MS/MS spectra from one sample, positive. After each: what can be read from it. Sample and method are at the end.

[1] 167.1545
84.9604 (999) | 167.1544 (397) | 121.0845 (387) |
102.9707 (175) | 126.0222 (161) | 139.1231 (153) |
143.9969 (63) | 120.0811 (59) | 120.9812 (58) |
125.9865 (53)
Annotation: Tentative composition C10H19N2+. The call may need more than this one scan. Some main peaks are unassigned, so the spectrum may be mixed. RT = 0.3 min

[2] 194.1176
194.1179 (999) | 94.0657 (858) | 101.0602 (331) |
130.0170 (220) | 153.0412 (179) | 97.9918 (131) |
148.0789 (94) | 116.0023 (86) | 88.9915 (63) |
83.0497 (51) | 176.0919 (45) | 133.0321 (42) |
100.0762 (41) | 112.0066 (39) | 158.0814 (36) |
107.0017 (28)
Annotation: Tentative composition C11H16NO2+. The call may need more than this one scan. Confidence 0.83. RT = 0.3 min.
Chance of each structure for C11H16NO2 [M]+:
- 25% 5-(2-methylpyridin-1-ium-1-yl)pentanoic acid, Cc1cccc[n+]1CCCCC(=O)O
- 16% 5-(4-methylpyridin-1-ium-1-yl)pentanoic acid, Cc1cc[n+](CCCCC(=O)O)cc1
- 3% Cc1ccc[n+](CCCCC(=O)O)c1 (in silico)
- 56% other
Assigned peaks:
- 194.1179 C11H16NO2+ (precursor)
- 101.0602 C5H9O2+ (loss of C6H7N)
- 100.0762 C5H10NO+ (loss of C6H6O)
- 94.0657 C6H8N+
- 83.0497 C5H7O+

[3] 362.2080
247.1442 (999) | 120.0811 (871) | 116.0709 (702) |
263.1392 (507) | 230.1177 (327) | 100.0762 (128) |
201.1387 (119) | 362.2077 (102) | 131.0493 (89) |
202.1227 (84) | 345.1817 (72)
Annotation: [M+H]+ of C19H27N3O4; a weak lead is Val-Phe-Pro, CC(C)C(N)C(=O)NC(Cc1ccccc1)C(=O)N1CCCC1C(=O)O or something close to it. Confidence 0.52. RT = 0.3 min.
Assigned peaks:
- 362.2077 C19H28N3O4+ (precursor)
- 345.1817 C19H25N2O4+ (loss of NH3)
- 263.1392 C14H19N2O3+ (loss of C5H9NO)
- 247.1442 C14H19N2O2+
- 230.1177 C14H16NO2+
- 202.1227 C13H16NO+
- 201.1387 C13H17N2+
- 131.0493 C9H7O+
- 120.0811 C8H10N+
- 116.0709 C5H10NO2+
- 100.0762 C5H10NO+

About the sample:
Organism: Mus musculus
MS platform: Q Exactive
Study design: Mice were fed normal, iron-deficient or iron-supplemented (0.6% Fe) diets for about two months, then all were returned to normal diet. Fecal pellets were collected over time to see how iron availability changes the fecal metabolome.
Run details: extract: methanol-water (4:1); method: C18 reverse phase, ESI positive, Q Exactive, microflow; time: day 61; material: feces; health: healthy; treatment: iron-supplemented diet (0.6% Fe)
Dataset: 09182020 Mouse diet study microflow
